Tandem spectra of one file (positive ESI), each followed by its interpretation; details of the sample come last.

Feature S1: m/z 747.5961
124.087 / 0.11
184.072 / 1.00 "C5H15NO4P+"
185.074 / 0.08
204.082 / 0.03
286.314 / 0.03
364.258 / 0.04
385.269 / 0.05
413.269 / 0.04
603.538 / 0.11
604.533 / 0.09
605.548 / 0.05
606.556 / 0.04 "C35H77NO4P+"
609.529 / 0.04
709.381 / 0.03
747.605 / 0.03 "C41H84N2O7P+ precursor"
Result: Likely the lipid SM 36:1;O3 (C41H83N2O7P, [M+H]+). A better scan would help confirm this. Confidence 0.76. tR 9.3 min.

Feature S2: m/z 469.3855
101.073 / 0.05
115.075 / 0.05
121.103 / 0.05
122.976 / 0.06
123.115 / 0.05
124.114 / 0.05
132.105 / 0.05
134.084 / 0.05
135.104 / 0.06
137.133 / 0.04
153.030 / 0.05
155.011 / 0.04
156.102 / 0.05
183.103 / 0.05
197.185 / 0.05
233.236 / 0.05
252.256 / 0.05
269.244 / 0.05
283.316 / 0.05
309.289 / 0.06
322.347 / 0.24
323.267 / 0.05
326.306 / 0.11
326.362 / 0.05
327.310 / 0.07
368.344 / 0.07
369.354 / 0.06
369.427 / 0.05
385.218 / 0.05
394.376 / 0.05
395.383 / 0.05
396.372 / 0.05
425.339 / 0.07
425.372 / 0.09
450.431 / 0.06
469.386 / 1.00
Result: Fragments with one fitting formula: 156.102 C8H14NO2+, 137.133 C10H17+. tR 9.5 min.

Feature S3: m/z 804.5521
60.939 / 0.06
139.123 / 0.06
146.981 / 0.09
148.990 / 0.05
162.075 / 0.06 "C6H12NO4+"
184.072 / 1.00 "C5H15NO4P+"
185.074 / 0.06
207.154 / 0.06
219.173 / 0.19 "C15H23O+"
264.267 / 0.09 "C18H34N+"
293.169 / 0.05
352.105 / 0.05
397.156 / 0.07
404.363 / 0.06
415.172 / 0.13
435.356 / 0.06 "C24H52O4P+"
438.506 / 0.06
439.508 / 0.05
454.492 / 0.06
472.244 / 0.06 "C23H39NO7P+"
505.260 / 0.05
507.402 / 0.05 "C31H55O5+"
516.366 / 0.06
527.306 / 0.06
601.502 / 0.05
621.494 / 0.09
622.498 / 0.07
623.477 / 0.05
630.391 / 0.05 "C36H57NO6P+"
675.361 / 0.06
677.452 / 0.05 "C39H66O7P+"
745.481 / 0.15 "C43H70O8P+ (loss of C3H9N)"
746.490 / 0.13 "C43H71O8P+•"
800.546 / 0.05
802.542 / 0.07
804.556 / 0.31 "C46H79NO8P+ precursor"
Result: Likely the lipid PC 38:6;O (C46H80NO9P, [M+H-H2O]+). Confidence 0.75. tR 9.6 min.

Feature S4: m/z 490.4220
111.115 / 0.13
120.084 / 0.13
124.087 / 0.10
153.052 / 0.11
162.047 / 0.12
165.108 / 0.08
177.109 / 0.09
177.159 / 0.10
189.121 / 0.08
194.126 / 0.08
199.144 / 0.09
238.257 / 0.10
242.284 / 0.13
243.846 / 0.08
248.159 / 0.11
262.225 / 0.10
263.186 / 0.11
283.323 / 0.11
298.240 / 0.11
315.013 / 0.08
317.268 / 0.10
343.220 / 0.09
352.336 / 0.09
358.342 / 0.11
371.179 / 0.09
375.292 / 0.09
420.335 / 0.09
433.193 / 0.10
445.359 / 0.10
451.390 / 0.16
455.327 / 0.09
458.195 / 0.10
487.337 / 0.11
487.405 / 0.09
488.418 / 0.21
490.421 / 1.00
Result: Best ion formula, uncertain: C29H57NNaO3+. Another ion of the same compound would help confirm this. tR 10.1 min.

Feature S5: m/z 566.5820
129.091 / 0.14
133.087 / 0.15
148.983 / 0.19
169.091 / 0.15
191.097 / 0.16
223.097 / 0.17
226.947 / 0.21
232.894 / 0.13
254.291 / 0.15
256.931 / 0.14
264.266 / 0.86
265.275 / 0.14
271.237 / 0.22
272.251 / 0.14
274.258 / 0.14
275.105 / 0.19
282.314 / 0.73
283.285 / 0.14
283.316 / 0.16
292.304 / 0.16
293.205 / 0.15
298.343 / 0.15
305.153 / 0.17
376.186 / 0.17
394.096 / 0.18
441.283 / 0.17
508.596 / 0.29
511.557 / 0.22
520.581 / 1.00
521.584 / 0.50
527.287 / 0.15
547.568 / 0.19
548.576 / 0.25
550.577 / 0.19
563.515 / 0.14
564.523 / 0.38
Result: Best ion formula, uncertain: C37H76NO2+. tR 11.8 min.

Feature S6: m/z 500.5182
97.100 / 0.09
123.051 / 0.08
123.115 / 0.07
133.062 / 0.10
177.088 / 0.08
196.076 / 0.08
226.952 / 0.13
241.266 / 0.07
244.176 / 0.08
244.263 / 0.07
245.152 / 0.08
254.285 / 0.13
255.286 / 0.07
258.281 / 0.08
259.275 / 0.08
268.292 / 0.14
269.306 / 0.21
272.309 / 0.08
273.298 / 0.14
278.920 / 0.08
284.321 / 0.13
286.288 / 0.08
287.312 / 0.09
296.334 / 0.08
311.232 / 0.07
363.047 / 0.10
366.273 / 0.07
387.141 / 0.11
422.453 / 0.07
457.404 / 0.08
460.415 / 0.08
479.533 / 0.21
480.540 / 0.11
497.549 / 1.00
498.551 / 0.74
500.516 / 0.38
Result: Fragments with one fitting formula: 97.100 C7H13+. tR 11.9 min.

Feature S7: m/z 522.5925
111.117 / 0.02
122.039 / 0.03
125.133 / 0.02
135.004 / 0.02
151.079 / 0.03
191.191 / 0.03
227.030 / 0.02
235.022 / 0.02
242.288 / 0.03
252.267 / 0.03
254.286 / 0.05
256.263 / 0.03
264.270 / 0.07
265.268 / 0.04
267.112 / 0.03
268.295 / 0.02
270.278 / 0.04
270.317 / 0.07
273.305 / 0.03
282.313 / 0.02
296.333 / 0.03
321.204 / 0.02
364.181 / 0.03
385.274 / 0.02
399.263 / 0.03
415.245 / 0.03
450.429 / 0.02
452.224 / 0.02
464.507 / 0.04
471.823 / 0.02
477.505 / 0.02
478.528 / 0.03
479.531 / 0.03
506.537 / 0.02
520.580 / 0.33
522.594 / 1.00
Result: Best ion formula, uncertain: C36H76N+. tR 11.9 min.

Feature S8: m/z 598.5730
111.117 / 0.05 "C8H15+"
123.095 / 0.05
123.117 / 0.06 "C9H15+"
125.131 / 0.05
133.087 / 0.06
165.167 / 0.06
166.103 / 0.06
178.116 / 0.05
181.118 / 0.05
195.003 / 0.05
195.208 / 0.05
257.234 / 0.05
274.914 / 0.05
281.165 / 0.05
284.289 / 0.10
285.301 / 0.05
301.131 / 0.06
302.336 / 0.05
306.053 / 0.05
311.294 / 1.00 "C20H39O2+"
311.376 / 0.05
312.294 / 0.10
313.297 / 0.07
318.254 / 0.06
336.135 / 0.06
373.331 / 0.08 "C22H45O4+"
498.549 / 0.06
516.737 / 0.05
521.806 / 0.05
531.436 / 0.05
537.433 / 0.05
558.556 / 0.12
559.561 / 0.07
595.482 / 0.06
596.605 / 0.13
598.565 / 0.20
Result: Best ion formula, uncertain: C37H76NO4+. Confidence 0.58. tR 12.0 min.

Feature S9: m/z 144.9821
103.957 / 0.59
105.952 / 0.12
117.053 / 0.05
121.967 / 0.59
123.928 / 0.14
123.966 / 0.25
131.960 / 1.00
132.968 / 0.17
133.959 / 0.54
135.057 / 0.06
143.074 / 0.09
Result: Reads as inorganic or metal-containing ion. Confidence 0.80. tR 12.8 min.

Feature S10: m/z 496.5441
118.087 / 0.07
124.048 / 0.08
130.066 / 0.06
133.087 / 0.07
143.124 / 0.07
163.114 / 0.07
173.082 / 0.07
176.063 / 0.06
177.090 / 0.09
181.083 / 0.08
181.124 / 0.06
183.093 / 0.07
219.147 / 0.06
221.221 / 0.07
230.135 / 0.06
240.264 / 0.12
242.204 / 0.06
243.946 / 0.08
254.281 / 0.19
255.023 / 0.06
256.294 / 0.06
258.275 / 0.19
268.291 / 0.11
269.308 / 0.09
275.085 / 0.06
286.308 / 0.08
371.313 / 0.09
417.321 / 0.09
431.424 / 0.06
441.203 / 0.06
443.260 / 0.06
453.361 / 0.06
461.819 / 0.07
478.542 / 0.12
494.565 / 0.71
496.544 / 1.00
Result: Fragments with one fitting formula: 130.066 C9H8N+, 118.087 C5H12NO2+. tR 13.1 min.

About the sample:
Species: Homo sapiens
MS platform: maXis
Study design: Sputum from cystic fibrosis patients was cultured at different pH values (5 to 8.5) to see how pH changes the sputum metabolome. Each patient sample is compared across the pH series, with uncultured sputum and a control series (Con) also included.
Clinical group: cystic fibrosis
Treatment: culture in medium at set pH
Dose: pH 7
Material: cystic fibrosis sputum
Study: WinCF pH Experiment Dec 2015
